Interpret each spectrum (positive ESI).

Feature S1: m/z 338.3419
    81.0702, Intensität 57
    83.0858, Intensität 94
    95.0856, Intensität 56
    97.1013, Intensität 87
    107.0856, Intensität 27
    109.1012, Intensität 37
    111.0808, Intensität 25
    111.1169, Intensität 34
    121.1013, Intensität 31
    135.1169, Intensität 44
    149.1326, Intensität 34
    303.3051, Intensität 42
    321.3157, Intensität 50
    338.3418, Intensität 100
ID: Ion C22H44NO+, likely [M+H]+ of C22H43NO; structure open. Observed at 12.1 min.
Assigned peaks: 81.0702 C6H9+ | 83.0858 C6H11+ | 95.0856 C7H11+ | 97.1013 C7H13+ | 107.0856 C8H11+ | 109.1012 C8H13+ | 111.0808 C7H11O+ | 111.1169 C8H15+ | 121.1013 C9H13+ | 135.1169 C10H15+ | 149.1326 C11H17+ | 303.3051 C22H39+ | 321.3157 C22H41O+ | 338.3418 C22H44NO+ precursor

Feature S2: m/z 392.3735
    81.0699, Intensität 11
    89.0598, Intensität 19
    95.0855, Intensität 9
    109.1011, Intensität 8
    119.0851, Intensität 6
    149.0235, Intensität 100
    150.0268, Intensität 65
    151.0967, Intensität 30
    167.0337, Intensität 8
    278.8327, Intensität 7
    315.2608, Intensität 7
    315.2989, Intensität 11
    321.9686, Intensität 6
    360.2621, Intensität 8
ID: Ion formula probably C22H50NO4+. A better scan would help confirm this. Observed at 11.1 min.

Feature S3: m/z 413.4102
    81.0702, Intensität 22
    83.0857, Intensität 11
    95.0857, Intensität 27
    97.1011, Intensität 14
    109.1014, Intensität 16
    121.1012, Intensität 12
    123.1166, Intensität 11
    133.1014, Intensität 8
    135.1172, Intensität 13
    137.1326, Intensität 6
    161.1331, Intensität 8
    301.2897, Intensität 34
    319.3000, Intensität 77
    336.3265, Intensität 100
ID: By mass alone: 161.1331 C12H17+, 137.1326 C10H17+, 135.1172 C10H15+, 133.1014 C10H13+, 123.1166 C9H15+, 121.1012 C9H13+, 109.1014 C8H13+, 97.1011 C7H13+, 95.0857 C7H11+, 83.0857 C6H11+, 81.0702 C6H9+. Tentative formulas, best first: C25H53N2O2+ (78% of fragment height). Observed at 11.5 min.

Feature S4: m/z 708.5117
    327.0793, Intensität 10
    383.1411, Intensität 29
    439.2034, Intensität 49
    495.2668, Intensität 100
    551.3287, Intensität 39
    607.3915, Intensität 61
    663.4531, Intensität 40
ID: Neutral losses: C2H7N to 663.4531. Tentative formulas, best first: C44H71NO4P+ (87% of fragment height). Observed at 11.4 min.

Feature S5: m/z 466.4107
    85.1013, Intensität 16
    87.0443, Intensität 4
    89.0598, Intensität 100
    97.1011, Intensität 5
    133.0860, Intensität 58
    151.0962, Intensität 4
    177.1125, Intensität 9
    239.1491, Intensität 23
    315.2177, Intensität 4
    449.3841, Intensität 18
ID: Tentatively CCCCCCCCCCCCCCCOCCOCCOCCOCCOCCO or a related isomer (C25H52O6, [M+NH4]+). Observed at 11.3 min.
Chance of each structure for C25H52O6 [M+NH4]+: CCCCCCCCCCCCCCCOCCOCCOCCOCCOCCO 0.53 | other 0.47
Assigned peaks: 85.1013 C6H13+ | 87.0443 C4H7O2+ | 97.1011 C7H13+ | 151.0962 C6H15O4+ | 239.1491 C10H23O6+ | 449.3841 C25H53O6+

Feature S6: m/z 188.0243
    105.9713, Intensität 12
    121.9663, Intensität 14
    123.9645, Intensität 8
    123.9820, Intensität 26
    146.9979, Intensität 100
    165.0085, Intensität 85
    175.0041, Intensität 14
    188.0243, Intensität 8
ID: Probably not a sample metabolite as such: iron adduct ion, FeC5H12N2O2+. Observed at 12.7 min.

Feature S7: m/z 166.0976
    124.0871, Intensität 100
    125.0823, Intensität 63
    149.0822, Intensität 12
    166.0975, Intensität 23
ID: Ion C8H12N3O+, likely [M+H]+ of C8H11N3O; structure open. Observed at 12.6 min.
Chance of each structure for C8H11N3O [M+H]+: N-(2,5-dimethylpyrimidin-4-yl)acetamide, CC(=O)Nc1nc(C)ncc1C (in silico) 0.09 | CC(=O)Nc1cnc(C)nc1C (in silico) 0.04 | CC(=O)Nc1nc(C)cnc1C (in silico) 0.04 | other 0.83
Assigned peaks: 124.0871 C6H10N3+ | 166.0975 C8H12N3O+ precursor

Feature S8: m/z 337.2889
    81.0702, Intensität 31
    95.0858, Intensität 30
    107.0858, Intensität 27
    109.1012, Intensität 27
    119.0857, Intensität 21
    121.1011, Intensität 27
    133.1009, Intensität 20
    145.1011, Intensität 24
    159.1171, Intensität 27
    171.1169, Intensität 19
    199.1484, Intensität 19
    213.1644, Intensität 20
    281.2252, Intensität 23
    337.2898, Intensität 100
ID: Ion formula probably C25H37+. Observed at 11.1 min.
Assigned peaks: 81.0702 C6H9+ | 95.0858 C7H11+ | 107.0858 C8H11+ | 109.1012 C8H13+ | 119.0857 C9H11+ | 121.1011 C9H13+ | 133.1009 C10H13+ | 145.1011 C11H13+ | 159.1171 C12H15+ | 171.1169 C13H15+ | 199.1484 C15H19+ | 213.1644 C16H21+ | 337.2898 C25H37+ precursor

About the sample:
Source given for the study: Ocean Environmental Samples
MS platform: Q Exactive
Study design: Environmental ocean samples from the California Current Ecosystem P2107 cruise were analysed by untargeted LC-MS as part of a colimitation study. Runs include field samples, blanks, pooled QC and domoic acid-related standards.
Method: Q Exactive
Dataset: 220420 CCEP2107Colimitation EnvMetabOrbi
